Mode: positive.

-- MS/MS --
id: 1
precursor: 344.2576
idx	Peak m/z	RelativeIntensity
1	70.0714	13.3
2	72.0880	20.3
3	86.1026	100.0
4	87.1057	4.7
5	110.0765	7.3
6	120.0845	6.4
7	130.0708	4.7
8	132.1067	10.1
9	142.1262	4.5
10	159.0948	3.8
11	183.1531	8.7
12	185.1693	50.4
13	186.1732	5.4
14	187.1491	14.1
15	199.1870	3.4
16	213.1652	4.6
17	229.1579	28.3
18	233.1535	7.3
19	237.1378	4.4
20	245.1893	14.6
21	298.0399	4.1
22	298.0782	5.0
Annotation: C17H34N3O4+; most likely C17H33N3O4 as [M+H]+. No structure assigned. Some main peaks are unassigned, so the spectrum may be mixed. Eluted at 208 s.

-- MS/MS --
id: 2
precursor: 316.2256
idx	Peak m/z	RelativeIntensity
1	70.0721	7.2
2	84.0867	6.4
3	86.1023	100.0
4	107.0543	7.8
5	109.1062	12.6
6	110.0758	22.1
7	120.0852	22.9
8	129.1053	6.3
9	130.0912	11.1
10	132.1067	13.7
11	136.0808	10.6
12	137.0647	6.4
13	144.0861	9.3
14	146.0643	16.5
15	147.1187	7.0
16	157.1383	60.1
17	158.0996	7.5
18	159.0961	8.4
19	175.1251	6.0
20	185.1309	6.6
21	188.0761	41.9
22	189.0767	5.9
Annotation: Ion formula probably C15H30N3O4+. Some main peaks are unassigned, so the spectrum may be mixed. Eluted at 202 s.

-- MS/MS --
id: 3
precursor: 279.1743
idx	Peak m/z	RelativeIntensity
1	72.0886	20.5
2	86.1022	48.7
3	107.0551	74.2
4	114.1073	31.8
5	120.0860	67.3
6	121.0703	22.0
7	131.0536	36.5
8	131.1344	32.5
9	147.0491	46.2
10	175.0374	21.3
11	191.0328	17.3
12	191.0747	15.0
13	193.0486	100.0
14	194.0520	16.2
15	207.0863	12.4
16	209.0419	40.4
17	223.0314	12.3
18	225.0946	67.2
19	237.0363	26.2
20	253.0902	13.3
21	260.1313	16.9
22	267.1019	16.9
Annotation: Ion formula probably C15H23N2O3+. A better scan would help confirm this. Some main peaks are unassigned, so the spectrum may be mixed. Eluted at 199 s.

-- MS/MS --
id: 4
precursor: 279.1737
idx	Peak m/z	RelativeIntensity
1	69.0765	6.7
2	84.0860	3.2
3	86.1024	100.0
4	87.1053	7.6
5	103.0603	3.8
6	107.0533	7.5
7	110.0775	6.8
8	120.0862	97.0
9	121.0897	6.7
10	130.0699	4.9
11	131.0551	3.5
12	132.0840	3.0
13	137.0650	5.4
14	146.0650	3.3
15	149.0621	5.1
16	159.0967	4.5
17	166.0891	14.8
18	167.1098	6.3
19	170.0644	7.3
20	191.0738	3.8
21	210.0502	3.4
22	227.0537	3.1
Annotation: Ion formula probably C15H23N2O3+. A better scan would help confirm this. Some main peaks are unassigned, so the spectrum may be mixed. Eluted at 196 s.

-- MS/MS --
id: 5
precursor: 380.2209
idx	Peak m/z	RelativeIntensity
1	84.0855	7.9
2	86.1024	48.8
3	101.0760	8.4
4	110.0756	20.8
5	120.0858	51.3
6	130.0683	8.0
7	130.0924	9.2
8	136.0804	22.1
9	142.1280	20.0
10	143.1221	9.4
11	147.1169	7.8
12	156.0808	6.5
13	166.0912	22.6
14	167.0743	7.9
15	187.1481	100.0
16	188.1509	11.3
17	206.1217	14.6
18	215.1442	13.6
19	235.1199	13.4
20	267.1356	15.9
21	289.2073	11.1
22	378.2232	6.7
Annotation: Ion formula probably C19H30N3O5+. Eluted at 212 s.

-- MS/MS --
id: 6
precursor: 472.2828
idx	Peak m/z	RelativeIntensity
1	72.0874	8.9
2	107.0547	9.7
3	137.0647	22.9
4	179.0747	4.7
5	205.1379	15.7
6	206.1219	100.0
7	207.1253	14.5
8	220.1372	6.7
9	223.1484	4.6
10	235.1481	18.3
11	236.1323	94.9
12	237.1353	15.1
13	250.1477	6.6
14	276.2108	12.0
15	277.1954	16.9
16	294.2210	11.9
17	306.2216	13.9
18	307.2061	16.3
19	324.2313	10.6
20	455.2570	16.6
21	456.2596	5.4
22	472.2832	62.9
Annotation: Ion formula probably C26H38N3O5+. Eluted at 210 s.
Candidates for C26H37N3O5 [M+H]+, with the chance of each: COc1cc(CCC(=O)NCCCN(CCCCN)C(=O)CCc2ccc(O)cc2)ccc1O (in silico) (0.07); COc1cc(CCC(=O)NCCCCNCCCNC(=O)CCc2ccc(O)cc2)ccc1O (in silico) (0.03); other (0.90)
Assigned peaks: m/z 223.1484 C17H19+; m/z 235.1481 C18H19+; m/z 455.2570 C26H35N2O5+ loss of NH3; m/z 472.2832 C26H38N3O5+ (precursor)

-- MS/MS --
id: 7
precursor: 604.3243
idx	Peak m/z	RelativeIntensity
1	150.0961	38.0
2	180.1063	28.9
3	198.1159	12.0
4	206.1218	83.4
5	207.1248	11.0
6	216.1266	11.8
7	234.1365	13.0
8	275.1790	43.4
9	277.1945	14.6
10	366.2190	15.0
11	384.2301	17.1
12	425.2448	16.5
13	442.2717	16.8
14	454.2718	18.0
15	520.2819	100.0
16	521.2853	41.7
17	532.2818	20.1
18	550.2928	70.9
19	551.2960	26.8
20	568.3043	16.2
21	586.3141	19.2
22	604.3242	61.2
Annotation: Formula candidates: C35H46N3O4S+ 0.13. Losses from the precursor: H2O to 586.3141, 2 H2O to 568.3043, 3 H2O to 550.2928, C6H10O5 to 442.2717. Eluted at 204 s.

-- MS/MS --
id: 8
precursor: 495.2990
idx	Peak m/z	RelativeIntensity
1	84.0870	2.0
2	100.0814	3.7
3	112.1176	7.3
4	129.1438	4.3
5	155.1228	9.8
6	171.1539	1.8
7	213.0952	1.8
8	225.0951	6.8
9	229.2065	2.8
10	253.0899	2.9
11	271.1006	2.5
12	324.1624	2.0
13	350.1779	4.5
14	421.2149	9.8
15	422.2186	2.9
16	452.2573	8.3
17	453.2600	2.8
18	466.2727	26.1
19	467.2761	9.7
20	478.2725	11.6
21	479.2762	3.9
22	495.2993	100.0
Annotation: C28H39N4O4+; most likely C28H38N4O4 as [M+H]+. No structure assigned. Likely class: Macrolactams. Eluted at 193 s.
Candidates for C28H38N4O4 [M+H]+, with the chance of each: O=C1CC2NCCCNCCCCN(CCCN1)C(=O)CCc1ccc(O)c(c1)Oc1ccc2cc1 (in silico) (0.17); other (0.83)
Assigned peaks: m/z 324.1624 C20H22NO3+; m/z 350.1779 C22H24NO3+; m/z 421.2149 C25H29N2O4+ loss of C3H10N2; m/z 452.2573 C26H34N3O4+ loss of C2H5N; m/z 466.2727 C27H36N3O4+ loss of CH3N; m/z 478.2725 C28H36N3O4+ loss of NH3; m/z 495.2993 C28H39N4O4+ (precursor)

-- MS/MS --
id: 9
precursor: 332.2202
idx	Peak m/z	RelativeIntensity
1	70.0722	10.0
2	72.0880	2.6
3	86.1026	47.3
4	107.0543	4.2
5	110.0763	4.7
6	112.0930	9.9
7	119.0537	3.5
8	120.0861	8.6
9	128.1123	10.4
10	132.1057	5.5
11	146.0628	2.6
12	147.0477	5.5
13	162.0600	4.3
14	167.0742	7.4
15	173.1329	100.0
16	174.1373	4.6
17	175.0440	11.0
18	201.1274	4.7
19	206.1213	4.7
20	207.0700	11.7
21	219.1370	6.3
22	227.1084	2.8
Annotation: Ion formula probably C15H30N3O5+. Eluted at 206 s.
Candidates for C15H29N3O5 [M+H]+, with the chance of each: Ser-Leu-Leu, CC(C)CC(NC(=O)C(CC(C)C)NC(=O)C(N)CO)C(=O)O (0.15); Ser-Ile-Ile, CCC(C)C(NC(=O)C(NC(=O)C(N)CO)C(C)CC)C(=O)O (0.04); Thr-Val-Leu, CC(C)CC(NC(=O)C(NC(=O)C(N)C(C)O)C(C)C)C(=O)O (0.04); Ser-Ile-Leu, CCC(C)C(NC(=O)C(N)CO)C(=O)NC(CC(C)C)C(=O)O (0.04); Ser-Leu-Ile, CCC(C)C(NC(=O)C(CC(C)C)NC(=O)C(N)CO)C(=O)O (0.03); other (0.70)
Assigned peaks: m/z 173.1329 C13H17+; m/z 219.1370 C9H19N2O4+

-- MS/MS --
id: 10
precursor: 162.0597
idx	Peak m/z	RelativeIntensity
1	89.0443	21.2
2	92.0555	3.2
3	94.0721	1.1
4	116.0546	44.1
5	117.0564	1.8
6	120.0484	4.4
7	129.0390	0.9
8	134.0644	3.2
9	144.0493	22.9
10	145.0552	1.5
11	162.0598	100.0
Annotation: C6H12NO2S+; most likely C6H11NO2S as [M+H]+. No structure assigned. Eluted at 204 s.
Assigned peaks: m/z 116.0546 C5H10NS+ loss of CH2O2; m/z 120.0484 C4H10NOS+ loss of C2H2O; m/z 134.0644 C5H12NOS+ loss of CO; m/z 144.0493 C6H10NOS+ loss of H2O; m/z 162.0598 C6H12NO2S+ (precursor)

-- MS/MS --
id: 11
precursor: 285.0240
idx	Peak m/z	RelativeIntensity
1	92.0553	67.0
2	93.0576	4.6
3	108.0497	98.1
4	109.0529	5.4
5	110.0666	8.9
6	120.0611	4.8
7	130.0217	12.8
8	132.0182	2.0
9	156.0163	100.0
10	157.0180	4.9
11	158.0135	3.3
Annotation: Likely Sulfachloropyridazine, Nc1ccc(S(=O)(=O)Nc2ccc(Cl)nn2)cc1 (C10H9ClN4O2S, [M+H]+). Some main peaks are unassigned, so the spectrum may be mixed. Eluted at 208 s.

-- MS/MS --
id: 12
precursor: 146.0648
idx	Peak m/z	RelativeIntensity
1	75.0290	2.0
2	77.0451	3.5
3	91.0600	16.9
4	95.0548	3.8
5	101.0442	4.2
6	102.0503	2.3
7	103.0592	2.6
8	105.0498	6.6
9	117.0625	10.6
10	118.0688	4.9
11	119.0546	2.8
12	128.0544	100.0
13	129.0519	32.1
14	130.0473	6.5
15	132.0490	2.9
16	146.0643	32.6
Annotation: C6H12NOS+; most likely C6H11NOS as [M+H]+. No structure assigned. A better scan would help confirm this. Eluted at 189 s.
Assigned peaks: m/z 128.0544 C6H10NS+ loss of H2O; m/z 146.0643 C6H12NOS+ (precursor)

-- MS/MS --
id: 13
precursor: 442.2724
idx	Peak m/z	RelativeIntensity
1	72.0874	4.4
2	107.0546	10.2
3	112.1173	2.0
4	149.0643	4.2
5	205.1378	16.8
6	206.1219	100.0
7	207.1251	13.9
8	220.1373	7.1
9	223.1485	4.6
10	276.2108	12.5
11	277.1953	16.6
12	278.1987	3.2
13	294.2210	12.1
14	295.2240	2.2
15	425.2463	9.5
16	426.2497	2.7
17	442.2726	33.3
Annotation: Ion formula probably C25H36N3O4+. A better scan would help confirm this. Some main peaks are unassigned, so the spectrum may be mixed. Eluted at 203 s.

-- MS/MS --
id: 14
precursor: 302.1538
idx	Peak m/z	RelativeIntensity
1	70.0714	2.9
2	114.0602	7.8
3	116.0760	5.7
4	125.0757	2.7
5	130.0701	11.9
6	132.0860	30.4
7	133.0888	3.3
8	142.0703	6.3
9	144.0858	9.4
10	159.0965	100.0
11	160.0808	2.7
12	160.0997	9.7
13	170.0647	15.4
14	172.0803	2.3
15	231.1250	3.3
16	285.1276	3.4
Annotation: Ion formula probably C16H20N3O3+. A better scan would help confirm this. Some main peaks are unassigned, so the spectrum may be mixed. Eluted at 194 s.

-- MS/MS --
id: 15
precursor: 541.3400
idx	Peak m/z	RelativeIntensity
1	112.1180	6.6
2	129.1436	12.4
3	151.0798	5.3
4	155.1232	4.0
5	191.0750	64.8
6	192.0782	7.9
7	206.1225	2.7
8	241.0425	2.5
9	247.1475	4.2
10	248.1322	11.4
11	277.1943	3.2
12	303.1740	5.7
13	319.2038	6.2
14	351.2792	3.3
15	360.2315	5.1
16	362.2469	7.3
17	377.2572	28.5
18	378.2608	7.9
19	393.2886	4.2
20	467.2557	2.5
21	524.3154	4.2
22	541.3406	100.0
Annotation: Ion formula probably C30H45N4O5+. Eluted at 199 s.
Assigned peaks: m/z 319.2038 C18H27N2O3+; m/z 377.2572 C20H33N4O3+; m/z 393.2886 C21H37N4O3+; m/z 524.3154 C30H42N3O5+ loss of NH3; m/z 541.3406 C30H45N4O5+ (precursor)

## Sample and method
Organism or sample type: Mus musculus
Acquired on: impact
Extract: 50% methanol
Treatment: uninfected control
Infection phase: post
Time: day 17 post-infection
Latitude and longitude as deposited: 32.84 N, 117.26 W
Material: feces
Health: healthy
Method: LC-MS C18 positive ESI, maXis Impact
Tags: Chagas, fecal, Trypanosoma cruzi
Accession: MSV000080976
